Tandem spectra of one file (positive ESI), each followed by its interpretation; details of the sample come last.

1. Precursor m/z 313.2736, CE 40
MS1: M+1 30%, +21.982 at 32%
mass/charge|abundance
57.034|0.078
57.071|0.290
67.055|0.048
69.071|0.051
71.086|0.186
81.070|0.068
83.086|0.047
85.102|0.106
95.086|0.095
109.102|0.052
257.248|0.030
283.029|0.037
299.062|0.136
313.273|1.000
Probably MG 16:0, C19H38O4, as [M+H-H2O]+. (p = 0.74). tR 575 s.
Fragment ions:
- 57.034 = C3H5O+
- 57.071 = C4H9+
- 67.055 = C5H7+
- 69.071 = C5H9+
- 71.086 = C5H11+
- 81.070 = C6H9+
- 83.086 = C6H11+
- 85.102 = C6H13+
- 95.086 = C7H11+
- 109.102 = C8H13+
- 257.248 = C16H33O2+
- 313.273 = C19H37O3+ precursor

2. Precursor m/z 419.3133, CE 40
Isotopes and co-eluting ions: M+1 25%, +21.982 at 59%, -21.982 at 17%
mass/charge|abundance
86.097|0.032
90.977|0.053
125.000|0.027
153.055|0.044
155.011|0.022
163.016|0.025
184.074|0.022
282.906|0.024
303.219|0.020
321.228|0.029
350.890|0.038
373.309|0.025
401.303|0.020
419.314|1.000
Losses from the precursor: CH2O2 to 373.309. Small ions: 153.055 C8H9O3+, 86.097 C5H12N+. tR 574 s.

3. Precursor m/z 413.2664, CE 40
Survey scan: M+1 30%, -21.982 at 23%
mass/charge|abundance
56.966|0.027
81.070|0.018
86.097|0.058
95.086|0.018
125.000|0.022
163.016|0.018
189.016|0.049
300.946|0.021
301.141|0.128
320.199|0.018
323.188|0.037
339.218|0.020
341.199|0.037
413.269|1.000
Small ions: 95.086 C7H11+, 86.097 C5H12N+, 81.070 C6H9+. tR 574 s.

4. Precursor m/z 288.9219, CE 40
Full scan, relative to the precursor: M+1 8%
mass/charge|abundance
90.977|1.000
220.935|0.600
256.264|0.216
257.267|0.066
Reads as inorganic or metal-containing ion. (p = 0.80). tR 575 s.

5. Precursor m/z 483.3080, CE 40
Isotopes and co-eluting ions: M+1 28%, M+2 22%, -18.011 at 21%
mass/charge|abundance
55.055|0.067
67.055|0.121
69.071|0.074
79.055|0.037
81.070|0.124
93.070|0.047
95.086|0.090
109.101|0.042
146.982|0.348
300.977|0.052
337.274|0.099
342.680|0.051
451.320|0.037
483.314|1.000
Small ions: 109.101 C8H13+, 95.086 C7H11+, 93.070 C7H9+, 81.070 C6H9+, 79.055 C6H7+, 69.071 C5H9+, 67.055 C5H7+, 55.055 C4H7+. tR 575 s.

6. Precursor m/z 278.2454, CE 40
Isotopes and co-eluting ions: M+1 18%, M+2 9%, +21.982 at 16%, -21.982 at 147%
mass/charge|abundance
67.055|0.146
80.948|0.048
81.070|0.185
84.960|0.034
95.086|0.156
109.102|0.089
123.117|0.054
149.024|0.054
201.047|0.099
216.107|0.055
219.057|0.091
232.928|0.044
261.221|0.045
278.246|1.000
Likely Palmitamide, CCCCCCCCCCCCCCCC(N)=O or a close isomer (C16H33NO, [M+Na]+). Likely class: Fatty Acyls. This ion alone may not settle the call. (p = 0.82). tR 574 s.
Fragment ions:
- 67.055 = C5H7+
- 81.070 = C6H9+
- 95.086 = C7H11+
- 109.102 = C8H13+
- 123.117 = C9H15+
- 278.246 = C16H33NNaO+ precursor

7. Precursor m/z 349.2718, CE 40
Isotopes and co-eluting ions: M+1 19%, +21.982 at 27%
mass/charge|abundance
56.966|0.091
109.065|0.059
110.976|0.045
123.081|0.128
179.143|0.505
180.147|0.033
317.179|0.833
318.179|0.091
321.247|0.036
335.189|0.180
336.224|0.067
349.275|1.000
Best ion formula, uncertain: C22H37O3+. tR 574 s.

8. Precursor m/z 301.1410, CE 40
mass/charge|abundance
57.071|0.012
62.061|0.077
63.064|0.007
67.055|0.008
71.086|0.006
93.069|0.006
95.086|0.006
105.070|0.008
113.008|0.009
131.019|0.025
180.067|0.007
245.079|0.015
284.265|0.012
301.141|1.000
Best ion formula, uncertain: C16H22NaO4+. May be an in-source fragment. The spectrum may be mixed. tR 574 s.

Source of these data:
Species: Triticum aestivum
Instrument: Thermo Q Exactive HF-X Orbitrap
Extract: 80% methanol
Material: grain
Strain: Zhoumai 22
Method: positive polarity, C18
Sample: chromatography: Reversed phase; Thermo Hypersil GOLD C18 (100 x 2.1mm, 1.9um); sample source: wheat grains
Title: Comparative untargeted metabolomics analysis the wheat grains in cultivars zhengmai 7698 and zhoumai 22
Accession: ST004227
